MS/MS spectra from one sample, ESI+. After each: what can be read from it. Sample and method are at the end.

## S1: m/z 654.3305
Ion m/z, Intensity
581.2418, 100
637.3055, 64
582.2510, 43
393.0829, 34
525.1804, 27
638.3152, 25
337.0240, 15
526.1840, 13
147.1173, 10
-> Candidate ion formulas, none certain: C40H45N3NaO4+ (score 0.10, explains 90%). Small ions: 147.1173 C11H15+. Observed at 8.8 min.

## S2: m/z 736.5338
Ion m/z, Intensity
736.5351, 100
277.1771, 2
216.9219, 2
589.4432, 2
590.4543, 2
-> Best ion formula, uncertain: C40H75NNaO9+. This scan alone may not settle the call. Observed at 9.9 min.
Peaks: 736.5351 C40H75NNaO9+ (precursor) | 589.4432 C34H62NaO6+ | 277.1771 C15H26NaO3+

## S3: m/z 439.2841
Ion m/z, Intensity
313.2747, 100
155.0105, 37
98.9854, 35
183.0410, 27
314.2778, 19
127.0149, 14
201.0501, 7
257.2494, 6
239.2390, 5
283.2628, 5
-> [M+H]+ of C21H43O7P; a weak lead is CCCCCCCCCCCCCCCC(=O)OCC(O)COP(=O)(O)OCC or something close to it. Likely class: Glycerophospholipids. Observed at 7.8 min.
Peaks: 313.2747 C19H37O3+ | 283.2628 C18H35O2+ | 183.0410 C5H12O5P+ | 155.0105 C3H8O5P+ | 127.0149 C2H8O4P+
Structure candidates for C21H43O7P [M+H]+, most likely first: 0.69 CCCCCCCCCCCCCCCC(=O)OCC(O)COP(=O)(O)OCC | 0.07 CCCCCCCCCCCCCCCC(=O)OCC(O)COP(=O)(OC)OC | 0.24 none of these

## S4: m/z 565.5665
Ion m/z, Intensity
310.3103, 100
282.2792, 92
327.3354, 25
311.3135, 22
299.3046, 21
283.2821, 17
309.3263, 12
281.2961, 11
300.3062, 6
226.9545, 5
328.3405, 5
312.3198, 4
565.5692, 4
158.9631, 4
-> [M+H]+ of C36H72N2O2; a weak lead is N-[2-(hexadecanoylamino)ethyl]octadecanamide, CCCCCCCCCCCCCCCCCC(=O)NCCNC(=O)CCCCCCCCCCCCCCC or something close to it. Likely class: Fatty Acyls. Observed at 13.1 min.
Peaks: 565.5692 C36H73N2O2+ (precursor) | 327.3354 C20H43N2O+ | 310.3103 C20H40NO+ | 309.3263 C20H41N2+ | 299.3046 C18H39N2O+ | 282.2792 C18H36NO+ | 281.2961 C18H37N2+
Structure candidates for C36H72N2O2 [M+H]+, most likely first: 0.55 N-[2-(hexadecanoylamino)ethyl]octadecanamide, CCCCCCCCCCCCCCCCCC(=O)NCCNC(=O)CCCCCCCCCCCCCCC | 0.45 none of these

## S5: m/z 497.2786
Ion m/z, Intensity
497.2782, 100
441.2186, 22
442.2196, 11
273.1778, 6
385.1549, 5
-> The ion is C28H43NaO4P+. This ion alone may not settle the call. Observed at 8.2 min.

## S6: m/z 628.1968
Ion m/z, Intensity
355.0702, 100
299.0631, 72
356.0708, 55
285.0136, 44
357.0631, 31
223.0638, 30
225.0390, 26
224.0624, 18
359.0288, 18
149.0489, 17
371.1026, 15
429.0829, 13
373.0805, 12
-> Likely siloxane background ion. Observed at 9.5 min.

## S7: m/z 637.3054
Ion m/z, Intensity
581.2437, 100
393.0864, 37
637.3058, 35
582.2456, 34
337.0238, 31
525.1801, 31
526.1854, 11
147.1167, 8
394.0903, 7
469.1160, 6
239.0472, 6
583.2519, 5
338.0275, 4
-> Best ion formula, uncertain: C33H51O8P2+. Observed at 8.7 min.
Peaks: 637.3058 C33H51O8P2+ (precursor) | 581.2437 C29H43O8P2+ (loss of C4H8) | 525.1801 C25H35O8P2+ | 469.1160 C21H27O8P2+ | 393.0864 C15H23O8P2+ | 337.0238 C11H15O8P2+ | 239.0472 C11H12O4P+ | 147.1167 C11H15+
Structure candidates for C33H50O8P2 [M+H]+, most likely first: 0.47 CC(C)(C)c1ccc(OP2(=O)OCC3(CO2)COP(=O)(Oc2ccc(C(C)(C)C)cc2C(C)(C)C)OC3)c(C(C)(C)C)c1 | 0.53 none of these

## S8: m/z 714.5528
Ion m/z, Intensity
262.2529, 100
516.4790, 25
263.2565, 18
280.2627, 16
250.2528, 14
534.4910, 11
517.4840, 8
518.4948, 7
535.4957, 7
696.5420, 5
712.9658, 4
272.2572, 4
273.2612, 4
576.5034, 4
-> A weak lead: HexCer 34:2;O3, C40H75NO9, [M+H]+. Observed at 9.9 min.
Peaks: 696.5420 C40H74NO8+ (loss of H2O) | 518.4948 C34H64NO2+ | 516.4790 C34H62NO2+ | 280.2627 C18H34NO+ | 262.2529 C18H32N+ | 250.2528 C17H32N+

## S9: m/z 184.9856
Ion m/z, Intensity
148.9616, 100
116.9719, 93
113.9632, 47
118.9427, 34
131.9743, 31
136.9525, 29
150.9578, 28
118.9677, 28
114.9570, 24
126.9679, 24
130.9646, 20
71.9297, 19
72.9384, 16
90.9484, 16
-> Likely inorganic or metal-containing ion. Observed at 13.3 min.

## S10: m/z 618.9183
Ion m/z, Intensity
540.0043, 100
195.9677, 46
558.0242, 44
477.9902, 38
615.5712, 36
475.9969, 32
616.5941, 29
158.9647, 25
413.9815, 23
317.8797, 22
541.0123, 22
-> Likely inorganic or metal-containing ion. This scan alone may not settle the call. Observed at 12.4 min.

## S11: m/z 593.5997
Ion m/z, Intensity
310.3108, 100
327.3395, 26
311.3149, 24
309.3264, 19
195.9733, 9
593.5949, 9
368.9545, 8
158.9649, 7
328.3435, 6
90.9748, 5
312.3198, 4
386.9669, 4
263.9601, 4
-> [M+H]+ of C38H76N2O2; a weak lead is CCCCCCCCCCCCCCCCCC(=O)NCCNC(=O)CCCCCCCCCCCCCCCCC or something close to it. This scan alone may not settle the call. Observed at 11.8 min.
Peaks: 593.5949 C38H77N2O2+ (precursor) | 310.3108 C20H40NO+ | 309.3264 C20H41N2+
Structure candidates for C38H76N2O2 [M+H]+, most likely first: 0.63 CCCCCCCCCCCCCCCCCC(=O)NCCNC(=O)CCCCCCCCCCCCCCCCC | 0.37 none of these

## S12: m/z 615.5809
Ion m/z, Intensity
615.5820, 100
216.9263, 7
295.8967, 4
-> Best ion formula, uncertain: C38H76N2NaO2+. This scan alone may not settle the call. Observed at 11.8 min.

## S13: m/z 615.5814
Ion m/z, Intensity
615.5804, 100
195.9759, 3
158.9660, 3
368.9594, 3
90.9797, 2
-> Likely inorganic or metal-containing ion. Observed at 11.8 min.

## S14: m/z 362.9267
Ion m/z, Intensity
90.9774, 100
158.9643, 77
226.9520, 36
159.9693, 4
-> Likely salt cluster ion: C5H5O10Na6+. Observed at 13.2 min.

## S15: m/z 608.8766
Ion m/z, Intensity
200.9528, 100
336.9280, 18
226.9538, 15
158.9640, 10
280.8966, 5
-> Likely inorganic or metal-containing ion. Observed at 13.2 min.

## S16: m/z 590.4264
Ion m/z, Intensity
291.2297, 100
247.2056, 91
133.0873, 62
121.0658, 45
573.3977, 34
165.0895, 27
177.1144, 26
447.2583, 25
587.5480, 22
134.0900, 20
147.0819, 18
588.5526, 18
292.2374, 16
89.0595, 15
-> The ion is C31H60NO9+. This scan alone may not settle the call. Observed at 7.6 min.

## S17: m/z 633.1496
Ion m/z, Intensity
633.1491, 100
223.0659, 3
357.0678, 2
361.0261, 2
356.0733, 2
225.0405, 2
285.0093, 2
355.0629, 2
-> Likely siloxane background ion. Observed at 9.5 min.

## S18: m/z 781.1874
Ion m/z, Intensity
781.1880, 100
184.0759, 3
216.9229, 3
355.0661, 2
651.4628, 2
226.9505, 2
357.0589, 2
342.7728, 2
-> Likely siloxane background ion. This scan alone may not settle the call. Observed at 10.5 min.

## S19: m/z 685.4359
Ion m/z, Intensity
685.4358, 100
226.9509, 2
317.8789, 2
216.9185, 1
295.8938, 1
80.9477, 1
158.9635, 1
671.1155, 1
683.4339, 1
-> The ion is C42H63NaO4P+. This ion alone may not settle the call. Observed at 11.7 min.

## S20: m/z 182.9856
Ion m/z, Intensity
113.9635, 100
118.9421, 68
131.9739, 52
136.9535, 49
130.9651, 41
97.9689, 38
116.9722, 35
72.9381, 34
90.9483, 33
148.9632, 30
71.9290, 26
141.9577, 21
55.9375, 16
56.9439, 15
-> Likely inorganic or metal-containing ion. Observed at 13.4 min.

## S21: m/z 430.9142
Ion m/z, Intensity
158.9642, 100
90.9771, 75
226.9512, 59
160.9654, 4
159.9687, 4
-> Likely salt cluster ion: C6H6O12Na7+. Observed at 13.2 min.

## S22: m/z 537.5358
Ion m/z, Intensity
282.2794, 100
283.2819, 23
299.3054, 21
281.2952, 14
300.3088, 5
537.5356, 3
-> [M+H]+ of C34H68N2O2; a weak lead is N-[2-(hexadecanoylamino)ethyl]hexadecanamide, CCCCCCCCCCCCCCCC(=O)NCCNC(=O)CCCCCCCCCCCCCCC or something close to it. Likely class: Fatty Acyls. Observed at 12.0 min.
Peaks: 537.5356 C34H69N2O2+ (precursor) | 299.3054 C18H39N2O+ | 282.2794 C18H36NO+ | 281.2952 C18H37N2+
Structure candidates for C34H68N2O2 [M+H]+, most likely first: 0.68 N-[2-(hexadecanoylamino)ethyl]hexadecanamide, CCCCCCCCCCCCCCCC(=O)NCCNC(=O)CCCCCCCCCCCCCCC | 0.32 none of these

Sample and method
Source given for the study: food metagenome
Acquired on: maXis
Run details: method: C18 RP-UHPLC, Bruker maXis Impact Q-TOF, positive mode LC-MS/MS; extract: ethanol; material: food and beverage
Project: Global Foodomics dataset 3500
